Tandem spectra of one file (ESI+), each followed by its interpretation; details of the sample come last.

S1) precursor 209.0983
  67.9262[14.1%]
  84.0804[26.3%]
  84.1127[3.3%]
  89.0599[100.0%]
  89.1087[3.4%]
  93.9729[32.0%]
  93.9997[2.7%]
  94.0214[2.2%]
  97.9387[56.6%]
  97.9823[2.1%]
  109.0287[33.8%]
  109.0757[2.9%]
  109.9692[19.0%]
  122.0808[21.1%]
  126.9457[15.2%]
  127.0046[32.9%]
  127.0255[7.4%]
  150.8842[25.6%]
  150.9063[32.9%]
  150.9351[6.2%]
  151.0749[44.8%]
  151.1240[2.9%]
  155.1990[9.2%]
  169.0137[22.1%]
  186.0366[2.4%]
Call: Not annotated. Observed at 320 s.

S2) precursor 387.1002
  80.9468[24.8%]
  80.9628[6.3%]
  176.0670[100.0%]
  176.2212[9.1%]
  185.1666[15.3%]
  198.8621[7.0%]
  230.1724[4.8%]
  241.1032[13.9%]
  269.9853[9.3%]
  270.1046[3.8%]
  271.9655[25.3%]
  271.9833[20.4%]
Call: Tentative formulas, best first: C13H20N2NaO10+ (score 0.11, explains 49%); C11H23N4O7S2+ (score 0.09, explains 55%). Observed at 133 s.

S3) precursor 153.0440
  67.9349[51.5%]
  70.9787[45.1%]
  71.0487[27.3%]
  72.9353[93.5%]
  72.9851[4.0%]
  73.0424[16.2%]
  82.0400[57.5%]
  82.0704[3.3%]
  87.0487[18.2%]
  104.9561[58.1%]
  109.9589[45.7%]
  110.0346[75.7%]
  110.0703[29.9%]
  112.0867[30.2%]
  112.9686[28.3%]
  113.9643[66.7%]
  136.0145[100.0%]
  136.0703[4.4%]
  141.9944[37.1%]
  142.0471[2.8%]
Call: Unknown. Observed at 185 s.

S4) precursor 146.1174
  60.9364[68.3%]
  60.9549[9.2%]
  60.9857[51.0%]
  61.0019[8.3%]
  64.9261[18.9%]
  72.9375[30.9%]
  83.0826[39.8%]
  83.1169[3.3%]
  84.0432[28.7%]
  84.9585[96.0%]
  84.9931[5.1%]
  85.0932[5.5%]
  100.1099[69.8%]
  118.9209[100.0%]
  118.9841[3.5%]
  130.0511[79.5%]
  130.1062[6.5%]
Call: The ion is C7H16NO2+. Some main peaks are unassigned, so the spectrum may be mixed. Observed at 293 s.

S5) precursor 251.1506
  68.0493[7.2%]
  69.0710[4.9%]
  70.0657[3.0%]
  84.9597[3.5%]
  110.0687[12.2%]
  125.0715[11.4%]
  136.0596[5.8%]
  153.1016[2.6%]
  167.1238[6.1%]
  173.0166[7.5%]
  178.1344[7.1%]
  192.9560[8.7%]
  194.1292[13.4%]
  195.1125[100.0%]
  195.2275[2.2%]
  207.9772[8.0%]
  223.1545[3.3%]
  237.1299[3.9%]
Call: Small ions: 125.0715 C6H9N2O+, 68.0493 C4H6N+. Tentative formulas, best first: C12H19N4O2+ (score 0.22, explains 53%). Observed at 169 s.

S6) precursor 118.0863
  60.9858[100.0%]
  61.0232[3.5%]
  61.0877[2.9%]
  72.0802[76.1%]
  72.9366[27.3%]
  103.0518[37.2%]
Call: The ion is C5H12NO2+. May be an in-source fragment. Some main peaks are unassigned, so the spectrum may be mixed. Observed at 201 s.

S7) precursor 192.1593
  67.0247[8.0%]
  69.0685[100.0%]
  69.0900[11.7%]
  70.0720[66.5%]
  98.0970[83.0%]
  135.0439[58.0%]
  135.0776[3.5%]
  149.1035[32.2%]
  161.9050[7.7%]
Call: The ion is C9H22NO3+. Observed at 125 s.

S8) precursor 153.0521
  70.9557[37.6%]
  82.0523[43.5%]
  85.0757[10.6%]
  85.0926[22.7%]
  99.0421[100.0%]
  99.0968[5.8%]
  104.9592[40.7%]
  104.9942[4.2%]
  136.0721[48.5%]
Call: Ion formula probably C6H10NaO3+. Some main peaks are unassigned, so the spectrum may be mixed. Observed at 323 s.

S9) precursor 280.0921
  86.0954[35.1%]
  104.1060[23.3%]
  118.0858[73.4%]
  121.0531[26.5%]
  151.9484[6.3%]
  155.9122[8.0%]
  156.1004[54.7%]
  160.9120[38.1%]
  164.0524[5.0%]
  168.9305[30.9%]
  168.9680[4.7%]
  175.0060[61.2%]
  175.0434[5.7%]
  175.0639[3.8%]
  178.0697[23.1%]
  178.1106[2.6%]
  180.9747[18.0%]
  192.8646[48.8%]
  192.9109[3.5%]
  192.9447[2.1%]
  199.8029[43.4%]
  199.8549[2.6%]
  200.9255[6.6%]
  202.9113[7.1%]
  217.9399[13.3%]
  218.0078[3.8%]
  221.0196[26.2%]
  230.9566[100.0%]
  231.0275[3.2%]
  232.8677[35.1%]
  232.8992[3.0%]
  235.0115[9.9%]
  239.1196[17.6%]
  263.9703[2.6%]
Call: Losses from the precursor: C3H9N to 221.0196. Small ions: 118.0858 C5H12NO2+. Observed at 223 s.

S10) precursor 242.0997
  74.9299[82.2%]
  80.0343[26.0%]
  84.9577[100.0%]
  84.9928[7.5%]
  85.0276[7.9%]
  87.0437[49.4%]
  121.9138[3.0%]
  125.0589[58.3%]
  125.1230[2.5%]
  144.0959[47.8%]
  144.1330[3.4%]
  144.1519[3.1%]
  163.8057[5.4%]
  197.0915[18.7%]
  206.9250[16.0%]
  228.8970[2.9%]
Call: Small ions: 87.0437 C4H7O2+, 85.0276 C4H5O2+. Observed at 209 s.

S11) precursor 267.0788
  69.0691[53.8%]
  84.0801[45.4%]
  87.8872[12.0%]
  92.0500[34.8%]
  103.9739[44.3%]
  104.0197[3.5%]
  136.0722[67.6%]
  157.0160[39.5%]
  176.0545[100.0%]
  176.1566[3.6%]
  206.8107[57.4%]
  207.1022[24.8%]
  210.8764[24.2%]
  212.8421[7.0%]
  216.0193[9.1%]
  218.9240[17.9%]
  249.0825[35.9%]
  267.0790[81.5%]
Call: Small ions: 92.0500 C6H6N+, 84.0801 C5H10N+, 69.0691 C5H9+. Commonly read as 84.0801 (lysine or pipecolate immonium), though other structures fit. Observed at 228 s.

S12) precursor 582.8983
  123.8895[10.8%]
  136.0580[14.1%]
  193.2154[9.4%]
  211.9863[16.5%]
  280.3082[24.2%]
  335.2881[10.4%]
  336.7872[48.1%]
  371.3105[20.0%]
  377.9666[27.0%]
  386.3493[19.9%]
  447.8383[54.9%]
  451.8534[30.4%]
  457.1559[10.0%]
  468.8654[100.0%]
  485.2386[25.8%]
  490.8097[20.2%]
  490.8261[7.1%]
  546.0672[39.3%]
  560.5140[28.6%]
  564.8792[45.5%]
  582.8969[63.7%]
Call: Likely inorganic or metal-containing ion. Observed at 149 s.

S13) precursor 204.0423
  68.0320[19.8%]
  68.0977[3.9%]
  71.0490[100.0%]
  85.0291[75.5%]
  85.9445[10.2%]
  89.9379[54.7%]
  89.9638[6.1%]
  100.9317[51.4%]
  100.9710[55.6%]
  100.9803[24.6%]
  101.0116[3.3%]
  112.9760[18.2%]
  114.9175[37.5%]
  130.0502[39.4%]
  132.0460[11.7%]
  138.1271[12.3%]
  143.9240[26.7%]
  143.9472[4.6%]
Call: Ion formula probably C9H11KNO2+. Another ion of the same compound would help confirm this. Some main peaks are unassigned, so the spectrum may be mixed. Observed at 220 s.

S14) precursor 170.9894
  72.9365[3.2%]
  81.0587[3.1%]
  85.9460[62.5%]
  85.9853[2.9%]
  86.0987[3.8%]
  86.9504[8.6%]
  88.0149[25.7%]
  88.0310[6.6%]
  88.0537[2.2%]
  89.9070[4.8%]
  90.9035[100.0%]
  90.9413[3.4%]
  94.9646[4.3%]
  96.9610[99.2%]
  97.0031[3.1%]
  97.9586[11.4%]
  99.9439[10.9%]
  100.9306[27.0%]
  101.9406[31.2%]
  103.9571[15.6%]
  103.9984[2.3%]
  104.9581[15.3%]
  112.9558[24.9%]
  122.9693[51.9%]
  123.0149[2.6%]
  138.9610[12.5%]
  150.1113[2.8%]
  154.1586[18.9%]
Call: Likely inorganic or metal-containing ion. Observed at 258 s.

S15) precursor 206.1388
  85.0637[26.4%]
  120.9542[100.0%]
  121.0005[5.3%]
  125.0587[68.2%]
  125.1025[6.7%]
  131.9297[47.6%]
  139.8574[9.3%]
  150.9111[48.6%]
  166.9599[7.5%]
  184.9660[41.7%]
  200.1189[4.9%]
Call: Ion formula probably C9H20NO4+. Some main peaks are unassigned, so the spectrum may be mixed. Observed at 313 s.

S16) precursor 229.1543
  60.0808[7.8%] (C3H10N+)
  70.0648[86.6%] (C4H8N+)
  70.9785[3.3%]
  71.0688[6.5%]
  84.0444[11.3%] (C4H6NO+)
  84.9590[6.4%]
  85.0275[100.0%] (C4H5O2+)
  90.9032[6.5%]
  112.8979[13.6%]
  119.0155[3.9%]
  126.0905[11.3%] (C7H12NO+)
  144.1002[13.4%]
  155.0143[2.3%]
  156.8871[8.2%]
  158.0895[16.7%]
  161.8678[12.5%]
  182.9355[11.2%]
  198.9268[8.4%]
Call: Ion formula probably C11H21N2O3+. This spectrum alone may not be enough to confirm it. Observed at 290 s.

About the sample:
Sample origin: Homo sapiens
MS platform: 6540 Q-TOF LC/MS
Time: 16 h
Material: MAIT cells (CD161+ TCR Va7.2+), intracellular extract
Treatment: IL-12/IL-18 plus anti-CD3/CD28
Title: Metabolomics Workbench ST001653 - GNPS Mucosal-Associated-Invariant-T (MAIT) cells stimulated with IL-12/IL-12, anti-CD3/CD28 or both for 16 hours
